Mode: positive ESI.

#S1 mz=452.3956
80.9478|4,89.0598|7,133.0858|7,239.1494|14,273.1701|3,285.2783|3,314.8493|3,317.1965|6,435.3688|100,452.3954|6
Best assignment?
Mass differences fit NH3 to 435.3688. By mass alone: 133.0858 C6H13O3+, 89.0598 C4H9O2+. Energy setting: 15.

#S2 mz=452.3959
89.0598|9,133.0862|9,163.1332|5 <C8H19O3+>,177.1120|4,239.1496|19 <C10H23O6+>,285.2800|5,317.1968|9,429.7171|5,435.3689|100 <C24H51O6+ (NH3 lost)>,452.3949|10 <C24H54NO6+ precursor>
Best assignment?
[M+NH4]+ of C24H50O6; a weak lead is CCCCCCCCCCCCCCOCCOCCOCCOCCOCCO or something close to it. Estimated probability 0.61. Energy setting: 15.
Structure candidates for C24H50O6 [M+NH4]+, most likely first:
- CCCCCCCCCCCCCCOCCOCCOCCOCCOCCO, p=0.61
- none of these, p=0.39

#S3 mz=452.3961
89.0598|6,133.0859|8,145.1224|4 <C8H17O2+>,239.1491|16 <C10H23O6+>,285.2778|5,317.1964|6,428.7171|5,429.7146|6,435.3686|100 <C24H51O6+ (NH3 lost)>,452.3937|4 <C24H54NO6+ precursor>
Annotation?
[M+NH4]+ of C24H50O6; a weak lead is CCCCCCCCCCCCCCOCCOCCOCCOCCOCCO or something close to it. This scan alone may not settle the call. Estimated probability 0.59. Energy setting: 15.
Structure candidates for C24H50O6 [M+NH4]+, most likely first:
- CCCCCCCCCCCCCCOCCOCCOCCOCCOCCO, p=0.59
- none of these, p=0.41

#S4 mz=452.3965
80.9481|5,89.0598|6,133.0859|12,239.1497|20 <C10H23O6+>,315.1833|4,317.1970|8,428.7173|7,429.7155|7,435.2980|5,435.3689|100 <C24H51O6+ (NH3 lost)>
What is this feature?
[M+NH4]+ of C24H50O6; a weak lead is CCCCCCCCCCCCCCOCCOCCOCCOCCOCCO or something close to it. Estimated probability 0.61. Energy setting: 15.
Structure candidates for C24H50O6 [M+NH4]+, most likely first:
- CCCCCCCCCCCCCCOCCOCCOCCOCCOCCO, p=0.61
- none of these, p=0.39

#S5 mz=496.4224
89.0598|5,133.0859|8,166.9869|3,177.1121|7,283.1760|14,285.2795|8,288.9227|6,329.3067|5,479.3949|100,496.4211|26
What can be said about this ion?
Mass differences fit NH3 to 479.3949. By mass alone: 133.0859 C6H13O3+, 89.0598 C4H9O2+. Energy setting: 15.

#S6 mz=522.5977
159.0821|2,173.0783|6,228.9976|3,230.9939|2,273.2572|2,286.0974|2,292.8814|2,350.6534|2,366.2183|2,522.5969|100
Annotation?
Tentative composition C36H76N+. Energy setting: 15.

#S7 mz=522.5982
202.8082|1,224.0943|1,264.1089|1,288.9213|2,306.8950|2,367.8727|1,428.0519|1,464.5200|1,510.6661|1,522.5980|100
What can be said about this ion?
Tentative composition C36H76N+. Energy setting: 15.

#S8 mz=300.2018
80.9478|6,87.0441|5 <C4H7O2+>,89.0598|100 <C4H9O2+>,118.0798|4,130.0860|5,137.9311|4,145.0896|4,178.9970|5,242.0545|4,247.9697|5
Best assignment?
[M+NH4]+ of C12H26O7, probably Hexaethylene glycol, OCCOCCOCCOCCOCCOCCO. Class: Organooxygen compounds. This scan alone may not settle the call. Estimated probability 0.83. Energy setting: 60.
Structure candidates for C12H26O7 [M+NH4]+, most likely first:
- Hexaethylene glycol, OCCOCCOCCOCCOCCOCCO, p=0.83
- none of these, p=0.17

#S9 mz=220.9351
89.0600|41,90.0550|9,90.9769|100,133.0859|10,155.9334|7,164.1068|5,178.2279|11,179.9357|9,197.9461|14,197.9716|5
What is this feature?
Reads as inorganic or metal-containing ion. Estimated probability 0.80. Energy setting: 20.

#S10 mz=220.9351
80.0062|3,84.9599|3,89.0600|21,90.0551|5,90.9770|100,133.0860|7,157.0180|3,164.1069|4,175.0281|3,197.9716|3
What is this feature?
Reads as inorganic or metal-containing ion. This scan alone may not settle the call. Estimated probability 0.78. Energy setting: 20.

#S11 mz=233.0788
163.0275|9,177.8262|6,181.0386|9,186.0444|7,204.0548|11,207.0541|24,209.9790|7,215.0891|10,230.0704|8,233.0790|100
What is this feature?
Unknown. Energy setting: 20.

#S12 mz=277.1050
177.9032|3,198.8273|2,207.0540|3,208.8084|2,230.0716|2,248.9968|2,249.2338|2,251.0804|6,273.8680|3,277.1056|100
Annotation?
Reads as inorganic or metal-containing ion. This scan alone may not settle the call. Estimated probability 0.78. Energy setting: 20.

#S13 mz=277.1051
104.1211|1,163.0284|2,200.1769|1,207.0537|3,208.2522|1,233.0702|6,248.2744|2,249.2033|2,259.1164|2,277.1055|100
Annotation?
Reads as inorganic or metal-containing ion. This scan alone may not settle the call. Estimated probability 0.78. Energy setting: 20.

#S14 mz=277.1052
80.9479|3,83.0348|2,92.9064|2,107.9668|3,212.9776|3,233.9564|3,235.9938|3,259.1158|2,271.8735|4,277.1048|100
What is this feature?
Reads as inorganic or metal-containing ion. This scan alone may not settle the call. Estimated probability 0.78. Energy setting: 20.

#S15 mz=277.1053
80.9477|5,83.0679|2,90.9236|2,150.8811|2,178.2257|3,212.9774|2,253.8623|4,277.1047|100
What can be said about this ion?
Reads as inorganic or metal-containing ion. This scan alone may not settle the call. Estimated probability 0.78. Energy setting: 20.

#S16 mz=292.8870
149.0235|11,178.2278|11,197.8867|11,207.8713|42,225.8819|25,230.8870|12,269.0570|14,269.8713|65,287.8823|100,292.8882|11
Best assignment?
Reads as inorganic or metal-containing ion. Estimated probability 0.80. Energy setting: 20.

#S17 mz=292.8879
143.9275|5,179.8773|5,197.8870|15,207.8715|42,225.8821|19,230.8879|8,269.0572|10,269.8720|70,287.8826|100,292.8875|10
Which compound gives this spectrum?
Reads as inorganic or metal-containing ion. Estimated probability 0.80. Energy setting: 20.

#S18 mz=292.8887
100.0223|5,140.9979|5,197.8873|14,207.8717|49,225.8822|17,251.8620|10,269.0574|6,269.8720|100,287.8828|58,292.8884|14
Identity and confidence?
Reads as inorganic or metal-containing ion. Estimated probability 0.80. Energy setting: 20.

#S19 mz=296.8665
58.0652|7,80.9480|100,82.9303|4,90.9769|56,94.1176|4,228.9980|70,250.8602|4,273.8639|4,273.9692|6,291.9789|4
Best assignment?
Reads as inorganic or metal-containing ion. Estimated probability 0.80. Energy setting: 20.

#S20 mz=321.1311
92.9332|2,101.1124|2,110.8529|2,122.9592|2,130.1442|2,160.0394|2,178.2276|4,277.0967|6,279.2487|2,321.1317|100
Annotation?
Ion formula C12H26KO7+; adduct and structure open. Another ion of the same compound would help confirm this. Energy setting: 20.

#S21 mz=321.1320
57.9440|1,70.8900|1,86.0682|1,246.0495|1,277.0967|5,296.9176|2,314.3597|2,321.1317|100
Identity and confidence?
Tentative composition C12H26KO7+. Another ion of the same compound would help confirm this. Energy setting: 20.

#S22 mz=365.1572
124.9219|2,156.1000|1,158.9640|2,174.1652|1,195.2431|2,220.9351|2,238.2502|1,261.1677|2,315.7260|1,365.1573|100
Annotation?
Tentative composition C14H30KO8+. Another ion of the same compound would help confirm this. Energy setting: 20.

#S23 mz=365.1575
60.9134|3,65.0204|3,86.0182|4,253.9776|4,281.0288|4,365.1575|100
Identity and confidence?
Ion formula C14H30KO8+; adduct and structure open. Another ion of the same compound would help confirm this. Energy setting: 20.

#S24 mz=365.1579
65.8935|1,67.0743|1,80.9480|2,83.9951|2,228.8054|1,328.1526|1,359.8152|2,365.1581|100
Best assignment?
Ion formula C14H30KO8+; adduct and structure open. Another ion of the same compound would help confirm this. Energy setting: 20.

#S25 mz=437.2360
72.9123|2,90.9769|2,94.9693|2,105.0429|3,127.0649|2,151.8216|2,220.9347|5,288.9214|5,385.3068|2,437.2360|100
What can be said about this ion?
Ion formula C18H38NaO10+; adduct and structure open. Another ion of the same compound would help confirm this. Energy setting: 20.

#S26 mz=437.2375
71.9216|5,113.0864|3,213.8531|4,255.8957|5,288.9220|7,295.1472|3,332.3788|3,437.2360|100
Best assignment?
Tentative composition C18H38NaO10+. Another ion of the same compound would help confirm this. Energy setting: 20.

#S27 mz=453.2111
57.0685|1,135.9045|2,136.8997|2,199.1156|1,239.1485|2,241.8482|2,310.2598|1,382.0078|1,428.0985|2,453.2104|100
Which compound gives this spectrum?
Tentative composition C18H38KO10+. Another ion of the same compound would help confirm this. Energy setting: 20.

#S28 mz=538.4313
89.0596|4,133.0856|7,170.8419|2,177.1125|3,178.2254|6,216.9307|2,283.2632|100 <C18H35O2+>,471.6535|3,521.4045|5 <C28H57O8+ (NH3 lost)>,538.4338|3 <C28H60NO8+ precursor>
What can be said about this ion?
[M+NH4]+ of C28H56O8; a weak lead is CCCCCCCCCCCCCCCC(=O)OCCOCCOCCOCCOCCOCCO or something close to it. Class: Fatty Acyls. Estimated probability 0.70. Energy setting: 20.
Structure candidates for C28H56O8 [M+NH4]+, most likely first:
- CCCCCCCCCCCCCCCC(=O)OCCOCCOCCOCCOCCOCCO, p=0.70
- none of these, p=0.30

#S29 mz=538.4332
89.0598|7,102.9250|3,133.0861|5,178.2148|4,180.0892|3,283.2639|100 <C18H35O2+>,299.3056|3,402.7963|3,521.4056|4,538.4333|5 <C28H60NO8+ precursor>
Best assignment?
[M+NH4]+ of C28H56O8; a weak lead is CCCCCCCCCCCCCCCC(=O)OCCOCCOCCOCCOCCOCCO or something close to it. Class: Fatty Acyls. Estimated probability 0.61. Energy setting: 20.
Structure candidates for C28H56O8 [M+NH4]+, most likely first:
- CCCCCCCCCCCCCCCC(=O)OCCOCCOCCOCCOCCOCCO, p=0.61
- none of these, p=0.39

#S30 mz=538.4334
52.0372|6,55.9045|6,101.9067|6,115.0285|7,161.8397|6,178.2260|11,283.2635|100 <C18H35O2+>,304.0060|6,518.0336|6,521.4034|10
Which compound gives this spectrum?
[M+NH4]+ of C28H56O8; a weak lead is CCCCCCCCCCCCCCCC(=O)OCCOCCOCCOCCOCCOCCO or something close to it. Class: Fatty Acyls. This scan alone may not settle the call. Estimated probability 0.58. Energy setting: 20.
Structure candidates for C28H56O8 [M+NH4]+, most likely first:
- CCCCCCCCCCCCCCCC(=O)OCCOCCOCCOCCOCCOCCO, p=0.58
- none of these, p=0.42

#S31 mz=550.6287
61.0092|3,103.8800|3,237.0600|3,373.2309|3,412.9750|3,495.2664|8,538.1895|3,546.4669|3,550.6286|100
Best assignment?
Tentative composition C38H80N+. This scan alone may not settle the call. Energy setting: 20.

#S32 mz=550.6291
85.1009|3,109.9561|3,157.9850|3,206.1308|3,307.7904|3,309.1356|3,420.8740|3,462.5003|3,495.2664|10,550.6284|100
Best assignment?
Tentative composition C38H80N+. This scan alone may not settle the call. Energy setting: 20.

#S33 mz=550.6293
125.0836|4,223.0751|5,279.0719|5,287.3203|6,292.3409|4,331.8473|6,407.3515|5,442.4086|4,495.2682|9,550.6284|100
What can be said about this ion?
Tentative composition C38H80N+. This scan alone may not settle the call. Energy setting: 20.

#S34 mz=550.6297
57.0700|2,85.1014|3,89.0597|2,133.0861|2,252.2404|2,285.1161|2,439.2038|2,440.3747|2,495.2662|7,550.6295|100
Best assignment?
Tentative composition C38H80N+. This scan alone may not settle the call. Energy setting: 20.

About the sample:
Source given for the study: Homo sapiens
Project: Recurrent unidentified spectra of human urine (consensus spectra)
